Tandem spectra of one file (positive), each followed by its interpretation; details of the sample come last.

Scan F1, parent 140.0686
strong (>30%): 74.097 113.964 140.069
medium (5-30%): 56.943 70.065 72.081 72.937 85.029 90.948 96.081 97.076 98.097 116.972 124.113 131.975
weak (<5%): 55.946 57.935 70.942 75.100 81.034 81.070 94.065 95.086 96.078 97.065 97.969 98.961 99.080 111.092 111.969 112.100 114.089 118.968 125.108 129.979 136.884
Low-mass fragments fit 72.081 C4H10N+, 70.065 C4H8N+. Possible markers: 70.065 (proline immonium). Elutes at 282 s.

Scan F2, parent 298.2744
strong (>30%): 81.070 [C6H9+] 98.060 [C5H8NO+] 169.065 227.070 280.264 [C18H34NO+ (H2O lost)]
medium (5-30%): 55.055 [C4H7+] 60.045 [C2H6NO+] 64.941 67.055 [C5H7+] 69.070 [C5H9+] 71.086 [C5H11+] 72.081 [C4H10N+] 79.054 [C6H7+] 83.086 [C6H11+] 91.888 93.070 [C7H9+] 95.086 [C7H11+] 97.065 [C6H9O+] 97.101 [C7H13+] 106.921 107.086 [C8H11+ (C10H25NO2 lost)] 109.102 [C8H13+ (C10H23NO2 lost)] 110.060 [C6H8NO+ (C12H28O lost)] 121.101 [C9H13+ (C9H23NO2 lost)] 123.081 [C8H11O+ (C10H25NO lost)] 123.117 [C9H15+ (C9H21NO2 lost)] 131.049 141.070 161.060 197.060 199.076 228.074 247.170 262.253 [C18H32N+ (2 H2O lost)] 281.267 288.134
C18H36NO2+; most likely C18H35NO2 as [M+H]+. No structure assigned. A better scan would help confirm this. Confidence 0.77. Elutes at 283 s.
Possible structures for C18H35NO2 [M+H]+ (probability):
2-amino-1-hydroxyoctadec-11-en-3-one, CCCCCCC=CCCCCCCCC(=O)C(N)CO: 13%
something else: 87%

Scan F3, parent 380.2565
strong (>30%): 59.050 [C3H7O+] 221.118 264.269 317.211
medium (5-30%): 81.070 [C6H9+] 82.065 [C5H8N+] 91.889 115.112 [C7H15O+] 173.154 [C10H21O2+] 217.122 229.122 235.133 236.137 247.134 247.244 265.272 299.201 318.214 321.201
weak (<5%): 54.988 57.070 [C4H9+] 93.070 [C7H9+] 117.091 [C6H13O2+] 164.920 219.138 220.832
Ion formula C18H39NO5P+; adduct and structure open. Class: Organic phosphoric acids and derivatives. Confidence 1.00. Elutes at 284 s.

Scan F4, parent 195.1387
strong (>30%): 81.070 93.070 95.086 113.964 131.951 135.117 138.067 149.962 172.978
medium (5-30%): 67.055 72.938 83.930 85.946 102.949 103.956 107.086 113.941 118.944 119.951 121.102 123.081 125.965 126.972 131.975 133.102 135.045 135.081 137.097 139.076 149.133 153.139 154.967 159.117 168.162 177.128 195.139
C12H19O2+; most likely C12H18O2 as [M+H]+. No structure assigned. Elutes at 284 s.

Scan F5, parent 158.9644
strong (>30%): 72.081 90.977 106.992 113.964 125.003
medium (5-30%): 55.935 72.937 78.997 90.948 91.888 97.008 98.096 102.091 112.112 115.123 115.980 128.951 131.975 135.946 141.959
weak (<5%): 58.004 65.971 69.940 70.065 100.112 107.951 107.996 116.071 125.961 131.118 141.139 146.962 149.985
Reads as inorganic or metal-containing ion. A better scan would help confirm this. Confidence 0.78. Elutes at 285 s.

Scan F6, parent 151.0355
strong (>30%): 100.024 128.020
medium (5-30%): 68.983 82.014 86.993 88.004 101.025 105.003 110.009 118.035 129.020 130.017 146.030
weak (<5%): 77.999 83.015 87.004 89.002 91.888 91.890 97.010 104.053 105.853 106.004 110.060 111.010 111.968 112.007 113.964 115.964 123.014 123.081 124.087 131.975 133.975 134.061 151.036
Probably not a sample metabolite as such: magnesium adduct ion, MgC5H7N2O2+. Confidence 0.79. Elutes at 286 s.

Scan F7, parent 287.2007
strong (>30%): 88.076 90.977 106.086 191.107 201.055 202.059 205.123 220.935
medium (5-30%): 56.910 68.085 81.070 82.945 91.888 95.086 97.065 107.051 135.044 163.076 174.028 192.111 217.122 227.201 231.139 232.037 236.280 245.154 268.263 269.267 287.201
Tentative composition C19H27O2+. This spectrum alone may not be enough to confirm it. Much of the strong signal is not assigned to this ion. Elutes at 287 s.

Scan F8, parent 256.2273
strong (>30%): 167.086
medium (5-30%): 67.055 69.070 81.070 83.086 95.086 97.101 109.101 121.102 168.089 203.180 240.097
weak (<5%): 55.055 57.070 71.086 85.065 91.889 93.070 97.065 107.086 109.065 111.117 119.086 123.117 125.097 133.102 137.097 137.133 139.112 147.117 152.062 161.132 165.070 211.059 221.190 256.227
Ion formula C15H30NO2+; adduct and structure open. A better scan would help confirm this. Much of the strong signal is not assigned to this ion. Elutes at 289 s.

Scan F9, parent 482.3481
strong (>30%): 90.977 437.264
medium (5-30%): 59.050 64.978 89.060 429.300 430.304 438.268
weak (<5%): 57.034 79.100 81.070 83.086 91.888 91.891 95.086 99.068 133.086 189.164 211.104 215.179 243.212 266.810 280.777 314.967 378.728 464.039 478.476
Ion formula C27H48NO6+; adduct and structure open. A better scan would help confirm this. Much of the strong signal is not assigned to this ion. Elutes at 290 s.

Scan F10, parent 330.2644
strong (>30%): 81.070 [C6H9+] 95.086 [C7H11+] 98.984 109.101 [C8H13+] 193.196 [C14H25+ (C4H11NO4 lost)] 313.220
medium (5-30%): 55.055 [C4H7+] 57.070 [C4H9+] 61.011 67.055 [C5H7+] 69.070 [C5H9+] 71.086 [C5H11+] 83.086 [C6H11+] 93.070 [C7H9+] 97.065 [C6H9O+] 97.101 [C7H13+] 107.086 [C8H11+] 111.117 [C8H15+] 119.086 [C9H11+] 121.102 [C9H13+] 123.081 [C8H11O+] 123.117 [C9H15+] 133.102 [C10H13+ (C8H23NO4 lost)] 135.117 [C10H15+ (C8H21NO4 lost)] 137.097 [C9H13O+ (C9H23NO3 lost)] 137.133 [C10H17+ (C8H19NO4 lost)] 147.117 [C11H15+ (C7H21NO4 lost)] 149.133 [C11H17+ (C7H19NO4 lost)] 151.112 [C10H15O+ (C8H21NO3 lost)] 151.148 [C11H19+ (C7H17NO4 lost)] 161.133 [C12H17+ (C6H19NO4 lost)] 217.195 [C16H25+ (C2H11NO4 lost)] 235.206 [C16H27O+ (C2H9NO3 lost)] 277.217 [C18H29O2+ (2 H2O + NH3 lost)] 295.227 [C18H31O3+ (H2O + NH3 lost)] 314.224
C18H36NO4+; most likely C18H32O4 as [M+NH4]+. No structure assigned. Confidence 0.94. Elutes at 291 s.

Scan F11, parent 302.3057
strong (>30%): 302.306 [precursor]
medium (5-30%): 88.076 121.101 [C9H13+ (C9H27NO2 lost)] 139.112 [C9H15O+ (C9H25NO lost)] 217.144
weak (<5%): 55.055 [C4H7+] 57.070 [C4H9+] 69.070 [C5H9+] 70.065 71.086 [C5H11+] 79.054 [C6H7+] 81.070 [C6H9+] 90.977 93.070 [C7H9+] 95.086 [C7H11+] 97.065 [C6H9O+] 97.101 [C7H13+] 102.091 106.086 107.086 [C8H11+ (C10H29NO2 lost)] 109.101 [C8H13+ (C10H27NO2 lost)] 111.117 [C8H15+ (C10H25NO2 lost)] 113.060 131.086 149.096 167.107 171.138 199.133 203.128 271.190 284.295 [C18H38NO+ (H2O lost)] 285.206 285.298 286.209
Ion formula C18H40NO2+; adduct and structure open. Confidence 0.98. Elutes at 292 s.

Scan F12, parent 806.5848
strong (>30%): 59.050 [C3H7O+] 89.060 [C4H9O2+] 101.096 [C6H13O+] 103.076 [C5H11O2+] 159.138 [C9H19O2+]
medium (5-30%): 55.055 [C4H7+] 57.070 [C4H9+] 69.070 [C5H9+] 73.065 [C4H9O+] 83.086 [C6H11+] 85.065 [C5H9O+] 87.044 [C4H7O2+] 87.081 [C5H11O+] 101.060 [C5H9O2+] 115.112 [C7H15O+] 131.107 [C7H15O2+] 133.086 [C6H13O3+] 145.123 [C8H17O2+] 147.102 [C7H15O3+] 189.149 [C10H21O3+] 203.164 [C11H23O3+]
weak (<5%): 90.063 91.888 91.890 117.091 [C6H13O2+] 129.091 129.921 140.970 146.126 158.964 160.142 161.118 191.128 312.737 334.771 367.251
C39H84NO15+; most likely C39H80O15 as [M+NH4]+. No structure assigned. Class: Organooxygen compounds. Confidence 0.79. Elutes at 293 s.

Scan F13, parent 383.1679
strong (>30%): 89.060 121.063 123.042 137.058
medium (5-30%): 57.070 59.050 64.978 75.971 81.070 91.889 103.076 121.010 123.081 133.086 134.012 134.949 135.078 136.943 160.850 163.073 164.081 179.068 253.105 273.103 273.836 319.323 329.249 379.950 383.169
Low-mass fragments fit 133.086 C6H13O3+, 123.081 C8H11O+, 103.076 C5H11O2+, 89.060 C4H9O2+, 81.070 C6H9+, 59.050 C3H7O+, 57.070 C4H9+. Possible markers: 89.060 (polyethylene glycol unit). Candidate ion formulas, none certain: C17H28NaO8+ (score 0.31, explains 73%). Elutes at 294 s.

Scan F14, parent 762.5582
strong (>30%): 57.070 [C4H9+] 59.050 [C3H7O+] 89.060 [C4H9O2+] 103.075 [C5H11O2+] 159.138 [C9H19O2+]
medium (5-30%): 55.055 [C4H7+] 69.070 [C5H9+] 73.065 [C4H9O+] 83.086 [C6H11+] 87.044 [C4H7O2+] 87.081 [C5H11O+] 101.060 [C5H9O2+] 101.096 [C6H13O+] 115.112 [C7H15O+] 131.107 [C7H15O2+] 133.086 [C6H13O3+] 145.123 [C8H17O2+] 147.102 [C7H15O3+] 203.164 [C11H23O3+]
weak (<5%): 57.034 58.074 60.053 73.029 85.065 90.063 91.888 107.070 117.091 129.092 160.142 161.118 [C8H17O3+] 175.134 189.149 191.129 205.144 217.180
Tentative composition C37H80NO14+. Class: Organooxygen compounds. Confidence 0.84. Elutes at 295 s.

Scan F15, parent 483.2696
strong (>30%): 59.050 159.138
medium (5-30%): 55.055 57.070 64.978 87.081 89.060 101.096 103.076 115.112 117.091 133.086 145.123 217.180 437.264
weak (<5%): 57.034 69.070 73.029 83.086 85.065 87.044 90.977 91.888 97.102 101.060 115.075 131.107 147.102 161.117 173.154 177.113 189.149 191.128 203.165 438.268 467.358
Mass differences fit CH2O2 to 437.264. Low-mass fragments fit 159.138 C9H19O2+, 145.123 C8H17O2+, 133.086 C6H13O3+, 117.091 C6H13O2+, 115.112 C7H15O+, 103.076 C5H11O2+, 101.096 C6H13O+, 89.060 C4H9O2+, 87.081 C5H11O+, 59.050 C3H7O+, 57.070 C4H9+, 55.055 C4H7+. Possible markers: 89.060 (polyethylene glycol unit). Candidate ion formulas, none certain: C24H39N2O8+ (score 0.40, explains 94%). Elutes at 295 s.

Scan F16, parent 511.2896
strong (>30%): 59.050 [C3H7O+] 89.060 [C4H9O2+] 511.290 [precursor]
medium (5-30%): 55.055 [C4H7+] 57.070 [C4H9+] 73.029 [C3H5O2+] 83.086 [C6H11+] 87.044 [C4H7O2+] 90.977 101.060 [C5H9O2+] 101.096 [C6H13O+] 102.031 103.076 [C5H11O2+] 117.091 [C6H13O2+] 125.096 [C8H13O+] 127.974 133.086 [C6H13O3+] 147.102 [C7H15O3+] 172.103 177.112 [C8H17O4+] 191.129 [C9H19O4+] 255.058 269.136 [C12H22NaO5+] 283.152 [C13H24NaO5+] 283.175 [C12H27O7+] 297.167 [C14H26NaO5+] 337.359 337.380 452.312 465.541
weak (<5%): 55.936 58.011
Tentative composition C25H44NaO9+. Another ion of the same compound would help confirm this. Confidence 0.69. Elutes at 296 s.

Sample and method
Source: Homo sapiens
Mass spectrometer: Q Exactive
Study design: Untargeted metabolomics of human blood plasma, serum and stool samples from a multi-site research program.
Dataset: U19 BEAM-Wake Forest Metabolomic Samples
